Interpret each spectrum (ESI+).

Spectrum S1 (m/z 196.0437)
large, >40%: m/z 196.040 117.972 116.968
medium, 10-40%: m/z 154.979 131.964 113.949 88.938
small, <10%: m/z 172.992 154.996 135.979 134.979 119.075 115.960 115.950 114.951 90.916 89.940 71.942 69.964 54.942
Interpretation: Reads as inorganic or metal-containing ion. Confidence 0.80. Retention 3.3 min.

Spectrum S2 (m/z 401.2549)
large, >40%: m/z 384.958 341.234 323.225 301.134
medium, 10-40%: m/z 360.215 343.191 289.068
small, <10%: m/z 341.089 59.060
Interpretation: Neutral losses: C2H4O2 to 341.234. Low-mass fragments fit 59.060 C2H7N2+. No confident formula. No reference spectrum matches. Retention 3.3 min.

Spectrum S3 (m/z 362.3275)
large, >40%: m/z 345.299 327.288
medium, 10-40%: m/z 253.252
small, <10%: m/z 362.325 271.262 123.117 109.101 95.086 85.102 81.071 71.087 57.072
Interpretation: Probably MG 17:0, C20H40O4, as [M+NH4]+. Confidence 0.83. Retention 3.2 min.
Assigned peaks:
m/z 95.086 C7H11+
m/z 253.252 C17H33O+
m/z 271.262 C17H35O2+ loss of C3H9NO2
m/z 327.288 C20H39O3+ loss of H2O + NH3
m/z 345.299 C20H41O4+ loss of NH3
m/z 362.325 C20H44NO4+ precursor

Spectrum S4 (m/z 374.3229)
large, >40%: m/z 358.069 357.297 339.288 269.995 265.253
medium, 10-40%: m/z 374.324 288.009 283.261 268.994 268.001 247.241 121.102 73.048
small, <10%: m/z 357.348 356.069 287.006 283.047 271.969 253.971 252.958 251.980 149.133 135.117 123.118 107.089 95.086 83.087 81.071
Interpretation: The ion is C21H44NO4+. Class: Glycerolipids. Confidence 0.98. Retention 3.0 min.
Assigned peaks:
m/z 95.086 C7H11+
m/z 121.102 C9H13+
m/z 123.118 C9H15+
m/z 135.117 C10H15+
m/z 149.133 C11H17+
m/z 247.241 C18H31+
m/z 265.253 C18H33O+
m/z 283.261 C18H35O2+ loss of C3H9NO2
m/z 339.288 C21H39O3+ loss of H2O + NH3
m/z 357.297 C21H41O4+ loss of NH3
m/z 374.324 C21H44NO4+ precursor

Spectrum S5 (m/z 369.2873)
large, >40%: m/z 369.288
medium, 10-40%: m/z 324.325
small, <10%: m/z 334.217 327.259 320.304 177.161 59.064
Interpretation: Best ion formula, uncertain: C20H43NaO2P+. This ion alone may not settle the call. Retention 3.3 min.

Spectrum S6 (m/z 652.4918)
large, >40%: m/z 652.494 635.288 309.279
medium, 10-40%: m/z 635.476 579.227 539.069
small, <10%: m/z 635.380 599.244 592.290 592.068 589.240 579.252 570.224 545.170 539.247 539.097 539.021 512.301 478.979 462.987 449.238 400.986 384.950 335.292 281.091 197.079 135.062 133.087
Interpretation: Best ion formula, uncertain: C34H70NO10+. A better scan would help confirm this. Retention 3.0 min.

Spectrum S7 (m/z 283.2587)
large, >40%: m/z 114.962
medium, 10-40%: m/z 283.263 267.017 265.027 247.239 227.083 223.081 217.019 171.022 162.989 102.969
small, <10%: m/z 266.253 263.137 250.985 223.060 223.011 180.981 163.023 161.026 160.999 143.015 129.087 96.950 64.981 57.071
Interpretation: Neutral losses: 2 H2O to 247.239. Low-mass fragments fit 57.071 C4H9+. No confident formula. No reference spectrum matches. Retention 3.2 min.

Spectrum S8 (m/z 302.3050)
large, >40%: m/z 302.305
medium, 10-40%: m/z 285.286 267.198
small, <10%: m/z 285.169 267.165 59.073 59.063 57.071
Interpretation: Best ion formula, uncertain: C18H40NO2+. A better scan would help confirm this. Retention 3.3 min.

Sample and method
Method: positive ion mode
Run type: pooled QC
Title: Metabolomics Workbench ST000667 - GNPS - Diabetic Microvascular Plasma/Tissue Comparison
